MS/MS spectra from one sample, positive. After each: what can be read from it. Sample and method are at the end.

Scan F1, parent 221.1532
60.9504 <4>  95.9988 <6>  123.0442 <100> [C7H7O2+ loss of C7H14]  161.1314 <6>  175.1499 <5>  199.0648 <5>  217.0750 <9>  221.1528 <31> [C14H21O2+ (precursor)]
Which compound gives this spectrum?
C14H21O2+; most likely C14H20O2 as [M+H]+. No structure assigned. Confidence 0.75. Retention time: 4.4 min.

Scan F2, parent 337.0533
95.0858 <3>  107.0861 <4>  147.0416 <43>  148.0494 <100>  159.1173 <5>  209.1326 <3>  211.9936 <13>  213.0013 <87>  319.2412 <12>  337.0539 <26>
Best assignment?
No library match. Ranked ion formulas (unconfirmed): C13H14NaO9+, score 0.09. Retention time: 4.4 min.

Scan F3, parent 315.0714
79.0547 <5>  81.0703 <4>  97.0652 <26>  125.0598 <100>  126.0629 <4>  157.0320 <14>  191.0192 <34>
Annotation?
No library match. Ranked ion formulas (unconfirmed): C14H19O4S2+, score 0.33. Fragments with one fitting formula: 125.0598 C7H9O2+, 97.0652 C6H9O+, 79.0547 C6H7+. Retention time: 4.5 min.

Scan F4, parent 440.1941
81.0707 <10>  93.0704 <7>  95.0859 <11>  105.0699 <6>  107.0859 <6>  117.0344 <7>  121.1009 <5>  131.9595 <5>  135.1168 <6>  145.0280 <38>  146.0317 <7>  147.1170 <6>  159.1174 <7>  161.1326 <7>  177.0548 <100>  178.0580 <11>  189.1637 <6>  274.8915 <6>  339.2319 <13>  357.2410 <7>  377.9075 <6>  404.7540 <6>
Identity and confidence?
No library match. No confident formula. Fragments with one fitting formula: 161.1326 C12H17+, 159.1174 C12H15+, 147.1170 C11H15+, 135.1168 C10H15+, 121.1009 C9H13+, 107.0859 C8H11+, 105.0699 C8H9+, 95.0859 C7H11+, 93.0704 C7H9+, 81.0707 C6H9+. Retention time: 4.5 min.

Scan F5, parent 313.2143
55.0549 <3>  67.0552 <3>  81.0704 <7> [C6H9+]  91.0548 <4>  93.0704 <5> [C7H9+]  95.0860 <8> [C7H11+]  97.1019 <3>  99.0443 <4> [C5H7O2+]  101.0602 <5> [C5H9O2+]  105.0705 <6> [C8H9+]  107.0860 <4> [C8H11+]  109.1016 <6> [C8H13+]  119.0857 <100> [C9H11+ loss of C12H18O2]  120.0890 <4>  121.1014 <9> [C9H13+ loss of C12H16O2]  129.0708 <4>  133.1012 <98> [C10H13+ loss of C11H16O2]  135.1162 <4> [C10H15+ loss of C11H14O2]  137.0958 <4>  143.0848 <4> [C11H11+ loss of C10H18O2]  145.1012 <18> [C11H13+ loss of C10H16O2]  147.1165 <5> [C11H15+ loss of C10H14O2]  157.1011 <49> [C12H13+ loss of C9H16O2]  159.1166 <22> [C12H15+ loss of C9H14O2]  163.1119 <4>  171.1167 <43> [C13H15+ loss of C8H14O2]  173.1327 <12> [C13H17+ loss of C8H12O2]  181.1220 <6> [C11H17O2+ loss of C10H12]  185.1324 <11> [C14H17+ loss of C7H12O2]  199.1477 <20> [C15H19+ loss of C6H10O2]  213.1631 <11> [C16H21+ loss of C5H8O2]  277.1937 <6>  295.2061 <6> [C21H27O+ loss of H2O]  295.2407 <7>  313.2162 <87> [C21H29O2+ (precursor)]
Identity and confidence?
Best ion formula, uncertain: C21H29O2+. Confidence 0.81. Retention time: 4.7 min.

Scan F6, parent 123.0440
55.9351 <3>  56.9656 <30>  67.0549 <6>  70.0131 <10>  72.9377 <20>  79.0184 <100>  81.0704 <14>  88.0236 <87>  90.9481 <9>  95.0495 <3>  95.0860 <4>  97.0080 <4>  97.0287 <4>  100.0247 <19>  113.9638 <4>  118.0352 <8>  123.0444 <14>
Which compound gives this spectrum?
C7H7O2+; most likely C7H6O2 as [M+H]+. No structure assigned. Some main peaks are unassigned, so the spectrum may be mixed. Retention time: 5.1 min.

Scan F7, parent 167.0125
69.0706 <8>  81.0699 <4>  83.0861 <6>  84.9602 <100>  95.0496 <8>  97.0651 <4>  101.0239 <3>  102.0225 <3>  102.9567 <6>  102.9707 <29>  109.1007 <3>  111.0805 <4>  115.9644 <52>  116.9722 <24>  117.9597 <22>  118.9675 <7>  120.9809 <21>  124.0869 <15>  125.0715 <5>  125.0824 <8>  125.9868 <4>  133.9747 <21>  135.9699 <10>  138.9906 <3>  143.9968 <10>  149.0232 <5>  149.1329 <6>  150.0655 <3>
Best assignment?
Likely inorganic or metal-containing ion. Confidence 0.80. Retention time: 7.6 min.

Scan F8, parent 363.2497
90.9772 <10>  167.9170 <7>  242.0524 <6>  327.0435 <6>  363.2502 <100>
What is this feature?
Best ion formula, uncertain: C20H36NaO4+. Retention time: 8.1 min.

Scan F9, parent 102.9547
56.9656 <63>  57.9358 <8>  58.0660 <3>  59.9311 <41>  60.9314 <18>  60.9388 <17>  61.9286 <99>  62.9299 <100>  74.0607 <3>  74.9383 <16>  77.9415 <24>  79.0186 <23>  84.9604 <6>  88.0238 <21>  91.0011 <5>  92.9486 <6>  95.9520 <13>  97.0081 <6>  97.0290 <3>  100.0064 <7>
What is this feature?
Likely inorganic or metal-containing ion. Confidence 0.80. Retention time: 11.9 min.

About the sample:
Organism or sample type: Rattus norvegicus
MS platform: Q Exactive
Latitude and longitude as deposited: 42.06 N, 87.67 W
Treatment: prebiotic diet (GOS and polydextrose)
Material: feces
Time: time point 1
Strain: Sprague Dawley
Method: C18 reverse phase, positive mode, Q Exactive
Extract: methanol-water methanol-water (1:1)
Project: ONR Primary - Stool and Plasma
Tags: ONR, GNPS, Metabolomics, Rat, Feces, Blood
